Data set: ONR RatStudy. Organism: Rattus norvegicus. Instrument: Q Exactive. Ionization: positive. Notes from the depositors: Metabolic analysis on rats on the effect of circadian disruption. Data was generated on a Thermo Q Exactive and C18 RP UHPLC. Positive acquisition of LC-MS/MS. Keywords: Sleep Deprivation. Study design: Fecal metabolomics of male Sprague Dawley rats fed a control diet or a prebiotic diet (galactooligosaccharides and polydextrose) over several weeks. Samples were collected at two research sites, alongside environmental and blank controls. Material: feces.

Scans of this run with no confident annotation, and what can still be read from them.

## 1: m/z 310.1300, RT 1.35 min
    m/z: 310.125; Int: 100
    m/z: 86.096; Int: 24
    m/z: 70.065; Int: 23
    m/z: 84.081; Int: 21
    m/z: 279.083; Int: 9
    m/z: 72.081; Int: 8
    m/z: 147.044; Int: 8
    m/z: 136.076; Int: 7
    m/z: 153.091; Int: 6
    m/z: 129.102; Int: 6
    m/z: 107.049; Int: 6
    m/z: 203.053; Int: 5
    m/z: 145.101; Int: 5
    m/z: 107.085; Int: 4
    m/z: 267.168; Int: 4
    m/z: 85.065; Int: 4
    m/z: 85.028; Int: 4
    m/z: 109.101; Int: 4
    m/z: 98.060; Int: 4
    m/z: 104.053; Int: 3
By mass alone: 145.101 C11H13+, 136.076 C8H10NO+, 109.101 C8H13+, 107.085 C8H11+, 86.096 C5H12N+, 85.028 C4H5O2+, 84.081 C5H10N+, 72.081 C4H10N+, 70.065 C4H8N+. Possible markers: 136.076 (tyrosine immonium), 86.096 (leucine or isoleucine immonium), 84.081 (lysine or pipecolate immonium). No confident formula. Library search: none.

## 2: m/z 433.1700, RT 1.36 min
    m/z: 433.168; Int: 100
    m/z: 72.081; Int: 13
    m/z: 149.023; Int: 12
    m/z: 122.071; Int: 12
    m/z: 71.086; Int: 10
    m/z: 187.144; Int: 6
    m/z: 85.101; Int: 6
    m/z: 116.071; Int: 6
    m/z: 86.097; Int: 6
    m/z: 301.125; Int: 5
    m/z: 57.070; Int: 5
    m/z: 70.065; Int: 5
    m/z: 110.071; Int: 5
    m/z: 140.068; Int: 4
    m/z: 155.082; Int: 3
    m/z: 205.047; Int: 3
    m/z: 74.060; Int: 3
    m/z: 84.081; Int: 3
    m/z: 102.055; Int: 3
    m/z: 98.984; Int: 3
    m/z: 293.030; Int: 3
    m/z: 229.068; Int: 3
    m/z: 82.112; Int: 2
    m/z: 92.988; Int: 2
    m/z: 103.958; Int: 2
By mass alone: 116.071 C5H10NO2+, 102.055 C4H8NO2+, 86.097 C5H12N+, 85.101 C6H13+, 84.081 C5H10N+, 74.060 C3H8NO+, 72.081 C4H10N+, 71.086 C5H11+, 70.065 C4H8N+, 57.070 C4H9+. Possible markers: 86.097 (leucine or isoleucine immonium), 84.081 (lysine or pipecolate immonium), 70.065 (proline immonium). No confident formula. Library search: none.

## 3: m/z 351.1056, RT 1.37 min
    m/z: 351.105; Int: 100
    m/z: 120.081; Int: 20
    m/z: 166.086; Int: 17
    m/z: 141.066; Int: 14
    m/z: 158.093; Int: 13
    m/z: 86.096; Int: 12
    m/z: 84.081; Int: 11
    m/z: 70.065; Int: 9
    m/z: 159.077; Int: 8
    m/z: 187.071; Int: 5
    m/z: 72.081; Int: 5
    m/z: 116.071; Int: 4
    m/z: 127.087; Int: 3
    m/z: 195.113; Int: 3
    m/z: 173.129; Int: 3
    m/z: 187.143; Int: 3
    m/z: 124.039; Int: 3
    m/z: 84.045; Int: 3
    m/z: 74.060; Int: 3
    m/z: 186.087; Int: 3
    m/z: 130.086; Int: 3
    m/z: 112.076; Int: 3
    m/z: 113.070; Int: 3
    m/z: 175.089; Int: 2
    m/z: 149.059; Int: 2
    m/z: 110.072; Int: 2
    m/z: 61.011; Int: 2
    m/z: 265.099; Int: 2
By mass alone: 141.066 C6H9N2O2+, 120.081 C8H10N+, 116.071 C5H10NO2+, 113.070 C5H9N2O+, 86.096 C5H12N+, 84.081 C5H10N+, 84.045 C4H6NO+, 74.060 C3H8NO+, 72.081 C4H10N+, 70.065 C4H8N+. Possible markers: 120.081 (phenylalanine immonium), 86.096 (leucine or isoleucine immonium), 84.081 (lysine or pipecolate immonium). Tentative formulas, best first: C11H20N4O7P+ (100% of fragment height). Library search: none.

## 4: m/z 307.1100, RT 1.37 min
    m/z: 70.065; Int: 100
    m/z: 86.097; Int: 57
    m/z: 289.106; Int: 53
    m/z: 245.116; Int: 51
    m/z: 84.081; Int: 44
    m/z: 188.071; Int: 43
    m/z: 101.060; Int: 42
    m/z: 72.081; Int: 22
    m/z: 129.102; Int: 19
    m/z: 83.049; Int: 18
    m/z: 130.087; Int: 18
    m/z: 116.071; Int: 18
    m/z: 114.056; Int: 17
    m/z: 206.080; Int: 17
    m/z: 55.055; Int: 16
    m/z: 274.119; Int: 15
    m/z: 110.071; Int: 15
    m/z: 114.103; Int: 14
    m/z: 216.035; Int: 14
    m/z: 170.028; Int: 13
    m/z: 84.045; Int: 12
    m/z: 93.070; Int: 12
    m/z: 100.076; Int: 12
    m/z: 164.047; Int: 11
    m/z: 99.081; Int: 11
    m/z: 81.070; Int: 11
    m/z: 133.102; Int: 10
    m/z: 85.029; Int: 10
By mass alone: 133.102 C10H13+, 130.087 C6H12NO2+, 116.071 C5H10NO2+, 101.060 C5H9O2+, 100.076 C5H10NO+, 99.081 C6H11O+, 93.070 C7H9+, 86.097 C5H12N+, 85.029 C4H5O2+, 84.081 C5H10N+, 84.045 C4H6NO+, 83.049 C5H7O+, 81.070 C6H9+, 72.081 C4H10N+, 70.065 C4H8N+, 55.055 C4H7+. Possible markers: 86.097 (leucine or isoleucine immonium), 84.081 (lysine or pipecolate immonium), 70.065 (proline immonium). No confident formula. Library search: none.

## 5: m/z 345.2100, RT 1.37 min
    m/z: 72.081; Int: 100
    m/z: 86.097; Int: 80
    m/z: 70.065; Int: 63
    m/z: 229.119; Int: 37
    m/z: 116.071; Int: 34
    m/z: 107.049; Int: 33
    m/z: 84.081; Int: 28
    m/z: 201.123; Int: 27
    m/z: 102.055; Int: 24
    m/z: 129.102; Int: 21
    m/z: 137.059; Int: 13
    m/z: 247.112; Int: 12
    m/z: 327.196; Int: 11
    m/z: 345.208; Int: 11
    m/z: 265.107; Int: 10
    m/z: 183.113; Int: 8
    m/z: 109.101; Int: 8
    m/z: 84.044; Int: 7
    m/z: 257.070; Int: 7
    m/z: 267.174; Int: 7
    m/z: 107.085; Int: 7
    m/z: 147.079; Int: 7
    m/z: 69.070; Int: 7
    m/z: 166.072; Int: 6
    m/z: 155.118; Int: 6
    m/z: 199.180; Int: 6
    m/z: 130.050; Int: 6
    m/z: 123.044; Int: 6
By mass alone: 130.050 C5H8NO3+, 116.071 C5H10NO2+, 109.101 C8H13+, 107.085 C8H11+, 102.055 C4H8NO2+, 86.097 C5H12N+, 84.081 C5H10N+, 84.044 C4H6NO+, 72.081 C4H10N+, 70.065 C4H8N+, 69.070 C5H9+. Possible markers: 86.097 (leucine or isoleucine immonium), 84.081 (lysine or pipecolate immonium), 70.065 (proline immonium). No confident formula. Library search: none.

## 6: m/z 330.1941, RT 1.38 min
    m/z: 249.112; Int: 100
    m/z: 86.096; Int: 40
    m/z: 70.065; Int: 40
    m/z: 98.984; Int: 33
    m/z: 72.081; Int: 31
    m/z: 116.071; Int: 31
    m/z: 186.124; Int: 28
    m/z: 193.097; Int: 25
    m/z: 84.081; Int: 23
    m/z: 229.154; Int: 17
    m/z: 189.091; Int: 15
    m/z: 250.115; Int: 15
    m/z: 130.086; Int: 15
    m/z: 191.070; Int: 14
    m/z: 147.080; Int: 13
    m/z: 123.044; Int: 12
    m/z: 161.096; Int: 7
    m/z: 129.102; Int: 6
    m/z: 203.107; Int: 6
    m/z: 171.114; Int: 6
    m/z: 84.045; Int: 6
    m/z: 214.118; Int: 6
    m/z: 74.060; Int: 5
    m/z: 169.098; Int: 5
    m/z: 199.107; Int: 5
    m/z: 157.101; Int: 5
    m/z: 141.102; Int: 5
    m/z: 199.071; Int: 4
By mass alone: 116.071 C5H10NO2+, 86.096 C5H12N+, 84.081 C5H10N+, 84.045 C4H6NO+, 74.060 C3H8NO+, 72.081 C4H10N+, 70.065 C4H8N+. Possible markers: 86.096 (leucine or isoleucine immonium), 84.081 (lysine or pipecolate immonium), 70.065 (proline immonium). No confident formula. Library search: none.

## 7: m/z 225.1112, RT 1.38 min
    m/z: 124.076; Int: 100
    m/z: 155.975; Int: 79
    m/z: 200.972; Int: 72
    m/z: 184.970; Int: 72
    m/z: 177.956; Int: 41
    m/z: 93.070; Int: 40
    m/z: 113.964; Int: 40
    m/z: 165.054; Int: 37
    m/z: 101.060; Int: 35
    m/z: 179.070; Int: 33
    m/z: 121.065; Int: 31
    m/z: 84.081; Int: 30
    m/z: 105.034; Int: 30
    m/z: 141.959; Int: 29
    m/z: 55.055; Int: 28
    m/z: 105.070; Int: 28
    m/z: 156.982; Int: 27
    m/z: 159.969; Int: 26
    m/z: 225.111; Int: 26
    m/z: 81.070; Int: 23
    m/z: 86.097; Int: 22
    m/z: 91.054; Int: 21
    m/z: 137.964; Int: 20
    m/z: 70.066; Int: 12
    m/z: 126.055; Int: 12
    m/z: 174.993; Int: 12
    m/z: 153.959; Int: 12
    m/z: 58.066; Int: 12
Precursor loses C2H6O to 179.070, C5H8O4 to 93.070. By mass alone: 105.070 C8H9+, 93.070 C7H9+, 91.054 C7H7+, 86.097 C5H12N+, 84.081 C5H10N+, 81.070 C6H9+, 70.066 C4H8N+, 58.066 C3H8N+, 55.055 C4H7+. Possible markers: 91.054 (benzyl or tropylium), 86.097 (leucine or isoleucine immonium), 84.081 (lysine or pipecolate immonium). No confident formula. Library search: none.

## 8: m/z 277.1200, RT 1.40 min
    m/z: 277.118; Int: 100 [C14H17N2O4+ precursor]
    m/z: 235.169; Int: 43
    m/z: 160.076; Int: 39 [C10H10NO+]
    m/z: 86.096; Int: 38 [C5H12N+]
    m/z: 70.065; Int: 35 [C4H8N+]
    m/z: 243.123; Int: 33
    m/z: 260.103; Int: 30
    m/z: 213.923; Int: 29
    m/z: 81.070; Int: 27 [C6H9+]
    m/z: 84.081; Int: 22 [C5H10N+]
    m/z: 186.091; Int: 21 [C12H12NO+ (loss of C2H5NO3)]
    m/z: 72.081; Int: 18 [C4H10N+]
    m/z: 219.186; Int: 16
    m/z: 107.049; Int: 13 [C7H7O+]
    m/z: 136.076; Int: 8 [C8H10NO+]
    m/z: 130.050; Int: 8 [C5H8NO3+]
    m/z: 149.107; Int: 8 [C9H13N2+]
    m/z: 129.102; Int: 8 [C6H13N2O+]
    m/z: 141.066; Int: 8 [C6H9N2O2+]
    m/z: 99.044; Int: 8 [C5H7O2+]
    m/z: 231.113; Int: 8 [C13H15N2O2+ (loss of CH2O2)]
    m/z: 181.086; Int: 7 [C10H13O3+ (loss of C4H4N2O)]
    m/z: 130.086; Int: 7 [C6H12NO2+]
    m/z: 174.055; Int: 7 [C10H8NO2+]
    m/z: 241.105; Int: 7
    m/z: 179.107; Int: 7 [C11H15O2+ (loss of C3H2N2O2)]
    m/z: 157.049; Int: 6 [C7H9O4+]
    m/z: 161.079; Int: 6
Tentative composition C14H17N2O4+. This scan alone may not settle the call. (p = 0.63)
